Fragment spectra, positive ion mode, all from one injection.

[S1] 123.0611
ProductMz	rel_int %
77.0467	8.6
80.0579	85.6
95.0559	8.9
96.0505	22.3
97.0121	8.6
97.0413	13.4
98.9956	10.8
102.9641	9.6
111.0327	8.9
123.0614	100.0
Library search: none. Formula: undetermined. Mass differences fit HCN to 96.0505. RT 2.4 min.

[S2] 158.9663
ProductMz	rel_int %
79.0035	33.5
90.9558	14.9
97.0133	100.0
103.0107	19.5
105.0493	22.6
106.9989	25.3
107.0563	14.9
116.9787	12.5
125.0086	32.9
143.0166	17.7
Reads as inorganic or metal-containing ion. A better scan would help confirm this. RT 2.4 min.

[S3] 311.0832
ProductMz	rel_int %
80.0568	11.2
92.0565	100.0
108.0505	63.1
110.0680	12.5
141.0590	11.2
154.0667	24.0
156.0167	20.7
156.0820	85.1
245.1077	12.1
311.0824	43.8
[M+H]+ of C12H14N4O4S, probably Sulfadimethoxine, COc1cc(NS(=O)(=O)c2ccc(N)cc2)nc(OC)n1. RT 2.7 min.

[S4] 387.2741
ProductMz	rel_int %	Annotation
136.0681	5.2
137.0128	5.0
162.0044	5.7
178.1256	7.5
205.1350	100.0	C12H17N2O+ (C8H19N2NaO lost)
206.1378	25.6
263.2828	5.2
310.8808	5.0
340.9974	5.4
367.2166	5.4
Tentative composition C20H36N4NaO2+. A better scan would help confirm this. RT 2.8 min.

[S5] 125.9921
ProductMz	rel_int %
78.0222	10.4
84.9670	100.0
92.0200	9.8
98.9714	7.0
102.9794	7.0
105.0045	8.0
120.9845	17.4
Reads as inorganic or metal-containing ion. RT 2.8 min.

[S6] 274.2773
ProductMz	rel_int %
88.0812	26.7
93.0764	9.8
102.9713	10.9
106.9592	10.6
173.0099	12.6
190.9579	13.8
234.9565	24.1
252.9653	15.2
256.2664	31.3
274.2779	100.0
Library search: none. Formula: undetermined. Mass differences fit H2O to 256.2664. RT 3.0 min.

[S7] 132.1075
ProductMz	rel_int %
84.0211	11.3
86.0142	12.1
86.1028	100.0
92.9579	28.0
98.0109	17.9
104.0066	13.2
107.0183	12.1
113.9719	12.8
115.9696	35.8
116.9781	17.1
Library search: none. Formula: undetermined. Mass differences fit CH2O2 to 86.1028. RT 3.0 min.

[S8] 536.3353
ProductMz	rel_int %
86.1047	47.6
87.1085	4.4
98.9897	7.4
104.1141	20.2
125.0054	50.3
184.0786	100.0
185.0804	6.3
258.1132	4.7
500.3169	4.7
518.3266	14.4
Tentative composition C26H51NO8P+. A better scan would help confirm this. Much of the strong signal is not assigned to this ion. RT 3.0 min.

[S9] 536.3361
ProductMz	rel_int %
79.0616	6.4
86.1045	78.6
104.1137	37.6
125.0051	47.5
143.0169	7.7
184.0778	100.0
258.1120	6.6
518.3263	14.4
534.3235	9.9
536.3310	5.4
Tentative composition C26H51NO8P+. A better scan would help confirm this. Much of the strong signal is not assigned to this ion. RT 3.0 min.

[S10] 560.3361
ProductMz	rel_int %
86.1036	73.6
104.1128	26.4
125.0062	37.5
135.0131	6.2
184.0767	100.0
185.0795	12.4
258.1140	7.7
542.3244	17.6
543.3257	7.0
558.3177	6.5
Likely the lipid PC 20:3 (C28H50NO8P, [M+H]+). Much of the strong signal is not assigned to this ion. RT 3.1 min.

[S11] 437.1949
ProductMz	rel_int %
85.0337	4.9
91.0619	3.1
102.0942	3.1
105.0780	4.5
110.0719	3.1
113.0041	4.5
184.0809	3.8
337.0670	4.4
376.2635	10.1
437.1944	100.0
Tentative composition C24H30NaO6+. This ion alone may not settle the call. RT 3.3 min.

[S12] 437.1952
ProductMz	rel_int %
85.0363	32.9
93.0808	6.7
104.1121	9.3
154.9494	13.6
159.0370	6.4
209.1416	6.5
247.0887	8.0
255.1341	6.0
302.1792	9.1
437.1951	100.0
Tentative composition C24H30NaO6+. This ion alone may not settle the call. RT 3.3 min.

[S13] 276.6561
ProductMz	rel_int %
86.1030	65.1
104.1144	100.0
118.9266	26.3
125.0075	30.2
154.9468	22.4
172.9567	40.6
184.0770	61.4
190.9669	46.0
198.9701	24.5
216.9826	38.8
Reads as inorganic or metal-containing ion. A better scan would help confirm this. RT 3.5 min.

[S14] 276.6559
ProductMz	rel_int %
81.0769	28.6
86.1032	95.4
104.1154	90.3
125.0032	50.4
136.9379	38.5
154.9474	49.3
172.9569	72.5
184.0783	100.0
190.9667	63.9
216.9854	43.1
Reads as inorganic or metal-containing ion. A better scan would help confirm this. RT 3.5 min.

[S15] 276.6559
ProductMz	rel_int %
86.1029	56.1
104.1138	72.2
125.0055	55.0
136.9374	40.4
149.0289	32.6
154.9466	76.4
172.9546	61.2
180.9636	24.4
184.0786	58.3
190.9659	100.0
Reads as inorganic or metal-containing ion. RT 3.5 min.

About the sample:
Instrument: impact
Sample metadata: run type: pooled QC; method: aqueous extract, LC-MS positive
Study: Leishmania major ear infection Apr 2017
Accession: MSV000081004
